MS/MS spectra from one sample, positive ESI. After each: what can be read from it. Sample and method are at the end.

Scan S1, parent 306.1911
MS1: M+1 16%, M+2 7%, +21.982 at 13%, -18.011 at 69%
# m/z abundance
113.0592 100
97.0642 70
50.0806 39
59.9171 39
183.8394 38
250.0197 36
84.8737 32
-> Best ion formula, uncertain: C14H28NO6+. Much of the strong signal is not assigned to this ion. It comes off at 1709 s. Collision energy 30.

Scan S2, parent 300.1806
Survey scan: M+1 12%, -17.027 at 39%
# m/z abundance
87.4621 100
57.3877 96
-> Best ion formula, uncertain: C15H26NO5+. This scan alone may not settle the call. Much of the strong signal is not assigned to this ion. It comes off at 1709 s. Collision energy 30.

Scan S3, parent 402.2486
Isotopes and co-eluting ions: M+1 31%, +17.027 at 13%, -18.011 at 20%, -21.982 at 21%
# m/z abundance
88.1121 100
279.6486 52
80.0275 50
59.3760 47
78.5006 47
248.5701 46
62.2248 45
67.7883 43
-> Best ion formula, uncertain: C20H36NO7+. This scan alone may not settle the call. Much of the strong signal is not assigned to this ion. It comes off at 1709 s. Collision energy 30.

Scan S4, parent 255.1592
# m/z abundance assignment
111.0439 100 C6H7O2+
191.1063 97 C12H15O2+
167.1069 97 C10H15O2+
195.1375 86 C12H19O2+
237.1832 72
123.0803 64 C8H11O+
62.9079 61
50.0307 57
58.9468 54
237.1473 54 C14H21O3+
-> Best ion formula, uncertain: C14H23O4+. The spectrum may be mixed. It comes off at 1710 s. Collision energy 30.
Chance of each structure for C14H22O4 [M+H]+: CC1CCCC2(CCC3(OC(C)CCC3=O)O2)O1: 6%; CC1(CO)CCC(=O)C2(C)OC3CCC12CCO3 (in silico): 4%; none of these: 90%

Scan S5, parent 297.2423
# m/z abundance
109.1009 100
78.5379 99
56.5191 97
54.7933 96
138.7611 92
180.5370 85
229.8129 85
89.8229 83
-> The ion is C18H33O3+. This scan alone may not settle the call. Much of the strong signal is not assigned to this ion. The spectrum may be mixed. It comes off at 1710 s. Collision energy 30.

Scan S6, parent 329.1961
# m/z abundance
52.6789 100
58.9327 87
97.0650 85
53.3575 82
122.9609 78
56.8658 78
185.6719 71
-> Best ion formula, uncertain: C17H29O6+. This ion alone may not settle the call. Much of the strong signal is not assigned to this ion. The spectrum may be mixed. It comes off at 1710 s. Collision energy 30.

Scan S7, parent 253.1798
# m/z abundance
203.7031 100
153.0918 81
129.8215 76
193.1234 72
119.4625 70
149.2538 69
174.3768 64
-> Best ion formula, uncertain: C15H25O3+. This scan alone may not settle the call. Much of the strong signal is not assigned to this ion. The spectrum may be mixed. It comes off at 1710 s. Collision energy 30.

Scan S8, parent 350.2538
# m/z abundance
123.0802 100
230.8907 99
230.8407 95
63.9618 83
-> Best ion formula, uncertain: C17H36NO6+. This scan alone may not settle the call. Much of the strong signal is not assigned to this ion. The spectrum may be mixed. It comes off at 1710 s. Collision energy 30.

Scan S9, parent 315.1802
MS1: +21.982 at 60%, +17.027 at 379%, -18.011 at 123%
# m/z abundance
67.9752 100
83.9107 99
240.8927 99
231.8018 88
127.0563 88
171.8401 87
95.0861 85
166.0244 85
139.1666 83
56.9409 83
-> Best ion formula, uncertain: C16H27O6+. This ion alone may not settle the call. Much of the strong signal is not assigned to this ion. It comes off at 1710 s. Collision energy 30.

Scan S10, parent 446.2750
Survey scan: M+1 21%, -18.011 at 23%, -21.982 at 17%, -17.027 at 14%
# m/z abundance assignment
88.1120 100 C5H14N+
50.5578 24
53.6964 23
-> Best ion formula, uncertain: C22H40NO8+. This scan alone may not settle the call. It comes off at 1711 s. Collision energy 30.

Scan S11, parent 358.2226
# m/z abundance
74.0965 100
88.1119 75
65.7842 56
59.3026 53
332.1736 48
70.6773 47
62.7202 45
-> Best ion formula, uncertain: C18H32NO6+. This ion alone may not settle the call. Much of the strong signal is not assigned to this ion. The spectrum may be mixed. It comes off at 1711 s. Collision energy 30.

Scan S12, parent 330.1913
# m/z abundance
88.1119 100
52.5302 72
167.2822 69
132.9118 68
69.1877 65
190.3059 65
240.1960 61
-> The ion is C16H28NO6+. This scan alone may not settle the call. Much of the strong signal is not assigned to this ion. The spectrum may be mixed. It comes off at 1711 s. Collision energy 30.

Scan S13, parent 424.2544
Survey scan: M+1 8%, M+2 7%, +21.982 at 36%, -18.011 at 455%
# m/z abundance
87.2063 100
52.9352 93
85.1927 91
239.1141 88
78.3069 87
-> Best ion formula, uncertain: C19H38NO9+. This ion alone may not settle the call. Much of the strong signal is not assigned to this ion. It comes off at 1711 s. Collision energy 30.

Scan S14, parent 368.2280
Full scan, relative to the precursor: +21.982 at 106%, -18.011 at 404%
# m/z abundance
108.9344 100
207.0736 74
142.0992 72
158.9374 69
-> The ion is C16H34NO8+. This ion alone may not settle the call. Much of the strong signal is not assigned to this ion. It comes off at 1711 s. Collision energy 30.

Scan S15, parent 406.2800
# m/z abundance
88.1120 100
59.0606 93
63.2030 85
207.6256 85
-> Best ion formula, uncertain: C20H40NO7+. This scan alone may not settle the call. Much of the strong signal is not assigned to this ion. The spectrum may be mixed. It comes off at 1711 s. Collision energy 30.

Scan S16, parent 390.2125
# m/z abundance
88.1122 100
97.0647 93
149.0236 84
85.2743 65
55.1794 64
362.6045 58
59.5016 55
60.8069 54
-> Best ion formula, uncertain: C18H32NO8+. This scan alone may not settle the call. Much of the strong signal is not assigned to this ion. The spectrum may be mixed. It comes off at 1711 s. Collision energy 30.

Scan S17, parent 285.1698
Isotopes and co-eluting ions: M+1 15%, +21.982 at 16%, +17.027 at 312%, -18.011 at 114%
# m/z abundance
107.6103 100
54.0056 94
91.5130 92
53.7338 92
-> Best ion formula, uncertain: C15H25O5+. This ion alone may not settle the call. Much of the strong signal is not assigned to this ion. It comes off at 1711 s. Collision energy 30.

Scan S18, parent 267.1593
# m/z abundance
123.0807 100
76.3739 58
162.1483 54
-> The ion is C15H23O4+. This scan alone may not settle the call. The spectrum may be mixed. It comes off at 1711 s. Collision energy 30.

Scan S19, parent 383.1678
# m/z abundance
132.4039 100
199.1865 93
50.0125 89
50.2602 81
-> Best ion formula, uncertain: C17H28NaO8+. This ion alone may not settle the call. The spectrum may be mixed. It comes off at 1711 s. Collision energy 30.

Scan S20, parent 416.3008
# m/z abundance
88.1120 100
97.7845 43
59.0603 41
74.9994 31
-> Best ion formula, uncertain: C22H42NO6+. This scan alone may not settle the call. Much of the strong signal is not assigned to this ion. The spectrum may be mixed. It comes off at 1711 s. Collision energy 30.

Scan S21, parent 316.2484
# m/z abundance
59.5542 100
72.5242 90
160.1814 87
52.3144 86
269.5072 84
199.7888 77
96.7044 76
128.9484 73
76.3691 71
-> The ion is C17H34NO4+. This scan alone may not settle the call. Much of the strong signal is not assigned to this ion. The spectrum may be mixed. It comes off at 1711 s. Collision energy 30.

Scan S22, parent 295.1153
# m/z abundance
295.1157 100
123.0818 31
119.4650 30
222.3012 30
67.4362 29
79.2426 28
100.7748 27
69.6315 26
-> The ion is C13H20NaO6+. This ion alone may not settle the call. The spectrum may be mixed. It comes off at 1711 s. Collision energy 30.

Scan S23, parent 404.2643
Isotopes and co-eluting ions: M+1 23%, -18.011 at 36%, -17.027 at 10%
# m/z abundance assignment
88.1121 100 C5H14N+
74.0964 44 C4H12N+
97.0650 36 C6H9O+
151.0603 30 C5H11O5+
101.0591 30 C5H9O2+
99.0441 28 C5H7O2+
82.9643 26
220.0709 25
377.9718 25
205.9439 24
-> Best ion formula, uncertain: C20H38NO7+. This scan alone may not settle the call. It comes off at 1712 s. Collision energy 30.

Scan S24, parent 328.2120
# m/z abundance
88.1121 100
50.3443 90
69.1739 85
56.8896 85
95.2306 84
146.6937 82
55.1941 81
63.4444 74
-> The ion is C17H30NO5+. This scan alone may not settle the call. Much of the strong signal is not assigned to this ion. The spectrum may be mixed. It comes off at 1712 s. Collision energy 30.

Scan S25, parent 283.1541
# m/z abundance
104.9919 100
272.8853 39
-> Best ion formula, uncertain: C15H23O5+. This ion alone may not settle the call. Much of the strong signal is not assigned to this ion. The spectrum may be mixed. It comes off at 1712 s. Collision energy 30.

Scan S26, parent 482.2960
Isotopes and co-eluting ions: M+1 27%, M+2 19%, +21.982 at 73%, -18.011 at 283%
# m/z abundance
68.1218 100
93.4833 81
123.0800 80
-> Best ion formula, uncertain: C22H44NO10+. This ion alone may not settle the call. Much of the strong signal is not assigned to this ion. It comes off at 1713 s. Collision energy 30.

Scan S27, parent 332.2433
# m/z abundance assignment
169.0862 100 C9H13O3+
88.1120 86 C5H14N+
97.0652 66 C6H9O+
111.0804 64 C7H11O+
68.8888 48
-> Best ion formula, uncertain: C17H34NO5+. This scan alone may not settle the call. The spectrum may be mixed. It comes off at 1713 s. Collision energy 30.

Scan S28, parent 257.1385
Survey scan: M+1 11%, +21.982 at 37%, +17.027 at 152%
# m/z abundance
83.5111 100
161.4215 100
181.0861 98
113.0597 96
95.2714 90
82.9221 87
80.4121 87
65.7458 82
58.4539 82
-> The ion is C13H21O5+. This ion alone may not settle the call. Much of the strong signal is not assigned to this ion. It comes off at 1713 s. Collision energy 30.

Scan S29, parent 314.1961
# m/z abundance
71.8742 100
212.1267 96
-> Best ion formula, uncertain: C16H28NO5+. This ion alone may not settle the call. Much of the strong signal is not assigned to this ion. The spectrum may be mixed. It comes off at 1713 s. Collision energy 30.

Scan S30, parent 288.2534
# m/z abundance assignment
106.0857 100 C4H12NO2+
88.0757 53 C4H10NO+
288.2570 26
209.0546 24
76.9530 21
244.2248 20
-> [M+H]+ of C16H33NO3; a weak lead is Lauryl diethanolamide, CCCCCCCCCCCC(=O)N(CCO)CCO or something close to it. The spectrum may be mixed. It comes off at 1713 s. Collision energy 30.
Chance of each structure for C16H33NO3 [M+H]+: Lauryl diethanolamide, CCCCCCCCCCCC(=O)N(CCO)CCO: 32%; none of these: 68%

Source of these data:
Mass spectrometer: Thermo Orbitrap ID-X Tribrid
Run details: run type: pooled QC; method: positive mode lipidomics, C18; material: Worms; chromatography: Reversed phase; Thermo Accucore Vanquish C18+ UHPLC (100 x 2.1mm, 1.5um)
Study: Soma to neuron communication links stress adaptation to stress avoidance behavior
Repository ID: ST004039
